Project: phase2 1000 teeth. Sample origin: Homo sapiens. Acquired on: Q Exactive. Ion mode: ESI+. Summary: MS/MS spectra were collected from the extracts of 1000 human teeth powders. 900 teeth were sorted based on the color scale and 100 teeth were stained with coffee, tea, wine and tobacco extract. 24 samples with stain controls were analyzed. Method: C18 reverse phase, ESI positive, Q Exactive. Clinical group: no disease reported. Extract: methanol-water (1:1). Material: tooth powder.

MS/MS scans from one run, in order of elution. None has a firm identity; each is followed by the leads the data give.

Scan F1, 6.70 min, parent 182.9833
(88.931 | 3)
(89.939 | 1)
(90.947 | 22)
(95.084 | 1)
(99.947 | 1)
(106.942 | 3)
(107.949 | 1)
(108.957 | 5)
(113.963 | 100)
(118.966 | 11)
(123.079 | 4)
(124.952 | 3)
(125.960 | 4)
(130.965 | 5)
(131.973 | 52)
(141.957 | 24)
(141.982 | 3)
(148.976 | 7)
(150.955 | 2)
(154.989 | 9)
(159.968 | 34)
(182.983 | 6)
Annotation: Likely inorganic or metal-containing ion. Estimated probability 0.80.

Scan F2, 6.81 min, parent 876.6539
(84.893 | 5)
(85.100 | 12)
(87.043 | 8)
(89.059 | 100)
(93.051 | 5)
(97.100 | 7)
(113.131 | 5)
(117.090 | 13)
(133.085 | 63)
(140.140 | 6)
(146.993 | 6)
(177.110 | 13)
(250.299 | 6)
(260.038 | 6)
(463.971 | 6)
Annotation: [M+NH4]+ of C44H90O15; a weak lead is CCCCCCCCCCCCCCCCOCCOCCOCCOCCOCCOCCOCCOCCOCCOCCOCCOCCOCCOCCO or something close to it. Estimated probability 0.52.
Assigned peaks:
  260.038 C9H10NO8+
  177.110 C8H17O4+
  133.085 C6H13O3+
  117.090 C6H13O2+
  113.131 C8H17+
  97.100 C7H13+
  89.059 C4H9O2+
  87.043 C4H7O2+
  85.100 C6H13+
Structure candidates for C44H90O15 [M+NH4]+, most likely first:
  43% CCCCCCCCCCCCCCCCOCCOCCOCCOCCOCCOCCOCCOCCOCCOCCOCCOCCOCCOCCO
  57% something else

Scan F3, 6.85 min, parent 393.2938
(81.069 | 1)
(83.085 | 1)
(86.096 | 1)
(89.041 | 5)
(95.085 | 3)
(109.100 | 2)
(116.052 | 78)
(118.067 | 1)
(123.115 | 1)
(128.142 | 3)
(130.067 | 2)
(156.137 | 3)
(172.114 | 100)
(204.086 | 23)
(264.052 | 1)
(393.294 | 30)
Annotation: Ion formula probably C22H42NaO4+. This scan alone may not settle the call. Some main peaks are unassigned, so the spectrum may be mixed.

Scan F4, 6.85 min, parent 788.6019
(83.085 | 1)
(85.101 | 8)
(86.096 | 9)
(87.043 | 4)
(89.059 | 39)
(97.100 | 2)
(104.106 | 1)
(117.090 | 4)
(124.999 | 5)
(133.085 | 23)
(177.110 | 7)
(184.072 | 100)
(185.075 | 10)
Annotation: Fragments with one fitting formula: 133.085 C6H13O3+, 89.059 C4H9O2+, 86.096 C5H12N+, 85.101 C6H13+. Commonly read as 133.085 (polyethylene glycol unit), 89.059 (polyethylene glycol unit), though other structures fit.

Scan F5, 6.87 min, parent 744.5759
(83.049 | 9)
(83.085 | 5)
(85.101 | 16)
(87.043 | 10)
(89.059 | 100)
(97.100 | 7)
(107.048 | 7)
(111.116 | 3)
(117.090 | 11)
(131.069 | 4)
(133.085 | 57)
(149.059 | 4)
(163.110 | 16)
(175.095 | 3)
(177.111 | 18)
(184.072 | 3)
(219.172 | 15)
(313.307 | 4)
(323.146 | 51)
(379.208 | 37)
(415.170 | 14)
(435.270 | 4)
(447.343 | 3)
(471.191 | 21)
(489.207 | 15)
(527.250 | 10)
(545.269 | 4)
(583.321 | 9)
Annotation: [M+NH4]+ of C38H78O12; a weak lead is CCCCCCCCCCCCCCCCOCCOCCOCCOCCOCCOCCOCCOCCOCCOCCOCCO or something close to it. Class: Organooxygen compounds. Estimated probability 0.51.
Assigned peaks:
  379.208 C21H31O6+
  323.146 C17H23O6+
  219.172 C15H23O+
  177.111 C8H17O4+
  163.110 C11H15O+
  133.085 C6H13O3+
  117.090 C6H13O2+
  107.048 C7H7O+
  97.100 C7H13+
  89.059 C4H9O2+
  87.043 C4H7O2+
  85.101 C6H13+
  83.085 C6H11+
  83.049 C5H7O+
Structure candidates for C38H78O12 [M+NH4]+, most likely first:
  39% CCCCCCCCCCCCCCCCOCCOCCOCCOCCOCCOCCOCCOCCOCCOCCOCCO
  61% something else

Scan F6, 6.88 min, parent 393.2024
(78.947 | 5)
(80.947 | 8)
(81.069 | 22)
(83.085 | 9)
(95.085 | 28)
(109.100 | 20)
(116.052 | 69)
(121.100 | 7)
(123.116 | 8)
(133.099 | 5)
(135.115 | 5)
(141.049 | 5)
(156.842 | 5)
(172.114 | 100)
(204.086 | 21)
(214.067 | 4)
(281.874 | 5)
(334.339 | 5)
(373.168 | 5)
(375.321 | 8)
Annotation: C18H37N2OS3+; most likely C18H36N2OS3 as [M+H]+. No structure assigned. Estimated probability 0.71.
Assigned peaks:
  204.086 C9H18NS2+
  172.114 C9H18NS+
  135.115 C10H15+
  133.099 C10H13+
  123.116 C9H15+
  121.100 C9H13+
  116.052 C5H10NS+
  109.100 C8H13+
  95.085 C7H11+
  83.085 C6H11+
  81.069 C6H9+
Structure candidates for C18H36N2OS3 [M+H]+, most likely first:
  10% CCCCN(CCCC)C(=O)SSC(=S)N(CCCC)CCCC (in silico)
  5% CCCCN(CCCC)C(=S)S(=O)C(=S)N(CCCC)CCCC (in silico)
  85% something else

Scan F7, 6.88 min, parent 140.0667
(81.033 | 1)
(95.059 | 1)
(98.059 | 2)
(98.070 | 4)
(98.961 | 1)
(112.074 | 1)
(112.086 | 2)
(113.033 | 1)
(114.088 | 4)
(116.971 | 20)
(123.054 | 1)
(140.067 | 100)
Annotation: Likely inorganic or metal-containing ion. This scan alone may not settle the call. Estimated probability 0.78.

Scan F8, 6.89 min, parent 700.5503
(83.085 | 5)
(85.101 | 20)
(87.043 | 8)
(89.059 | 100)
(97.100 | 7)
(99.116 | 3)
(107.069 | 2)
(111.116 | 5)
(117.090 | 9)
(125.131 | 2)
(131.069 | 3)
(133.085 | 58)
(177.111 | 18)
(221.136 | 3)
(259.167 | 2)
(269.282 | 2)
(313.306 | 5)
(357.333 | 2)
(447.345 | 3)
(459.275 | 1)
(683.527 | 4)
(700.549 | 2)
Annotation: [M+NH4]+ of C36H74O11; a weak lead is CCCCCCCCCCCCCCCCOCCOCCOCCOCCOCCOCCOCCOCCOCCOCCO or something close to it. Estimated probability 0.51.
Assigned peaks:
  700.549 C36H78NO11+ precursor
  313.306 C20H41O2+
  177.111 C8H17O4+
  133.085 C6H13O3+
  117.090 C6H13O2+
  111.116 C8H15+
  97.100 C7H13+
  89.059 C4H9O2+
  87.043 C4H7O2+
  85.101 C6H13+
  83.085 C6H11+
Structure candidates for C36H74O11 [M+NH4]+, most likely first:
  51% CCCCCCCCCCCCCCCCOCCOCCOCCOCCOCCOCCOCCOCCOCCOCCO
  49% something else
